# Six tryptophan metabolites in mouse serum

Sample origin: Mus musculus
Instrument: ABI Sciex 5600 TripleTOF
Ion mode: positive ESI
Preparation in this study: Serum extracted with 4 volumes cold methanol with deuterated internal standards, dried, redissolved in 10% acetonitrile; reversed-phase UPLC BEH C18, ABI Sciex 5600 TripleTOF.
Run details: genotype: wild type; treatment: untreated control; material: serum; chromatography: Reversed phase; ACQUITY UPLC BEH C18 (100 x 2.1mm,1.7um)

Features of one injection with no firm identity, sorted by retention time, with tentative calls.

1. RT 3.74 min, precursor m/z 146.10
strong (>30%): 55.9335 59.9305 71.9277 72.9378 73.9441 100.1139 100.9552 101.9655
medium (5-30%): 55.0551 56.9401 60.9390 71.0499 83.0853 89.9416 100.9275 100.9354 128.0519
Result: Likely inorganic or metal-containing ion. A better scan would help confirm this.

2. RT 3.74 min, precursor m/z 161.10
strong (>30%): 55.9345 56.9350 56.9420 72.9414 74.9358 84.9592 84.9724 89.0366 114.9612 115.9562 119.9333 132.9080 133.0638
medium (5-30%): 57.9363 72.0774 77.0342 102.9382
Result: Likely inorganic or metal-containing ion. A better scan would help confirm this.

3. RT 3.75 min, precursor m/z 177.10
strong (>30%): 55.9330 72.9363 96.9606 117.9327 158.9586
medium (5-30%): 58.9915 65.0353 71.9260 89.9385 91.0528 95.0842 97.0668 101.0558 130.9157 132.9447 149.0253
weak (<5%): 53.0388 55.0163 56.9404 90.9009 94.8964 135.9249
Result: Likely inorganic or metal-containing ion.

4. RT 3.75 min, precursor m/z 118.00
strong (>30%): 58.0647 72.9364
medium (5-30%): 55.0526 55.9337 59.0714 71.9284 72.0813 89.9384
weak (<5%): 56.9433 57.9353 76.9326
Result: Likely inorganic or metal-containing ion.

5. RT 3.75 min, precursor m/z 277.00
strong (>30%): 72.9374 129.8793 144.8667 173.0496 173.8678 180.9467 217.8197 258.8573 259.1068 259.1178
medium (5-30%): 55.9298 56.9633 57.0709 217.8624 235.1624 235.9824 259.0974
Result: Likely inorganic or metal-containing ion. A better scan would help confirm this.

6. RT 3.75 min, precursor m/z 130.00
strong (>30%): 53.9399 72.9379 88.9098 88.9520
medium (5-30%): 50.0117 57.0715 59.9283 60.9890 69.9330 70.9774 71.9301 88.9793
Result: Likely inorganic or metal-containing ion.

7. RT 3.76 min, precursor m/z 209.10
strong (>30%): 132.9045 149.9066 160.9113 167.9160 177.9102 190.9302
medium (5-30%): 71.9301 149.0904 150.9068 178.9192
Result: Likely inorganic or metal-containing ion.

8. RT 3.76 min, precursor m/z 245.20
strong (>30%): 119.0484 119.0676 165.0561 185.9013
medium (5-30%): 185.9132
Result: Likely inorganic or metal-containing ion. A better scan would help confirm this.
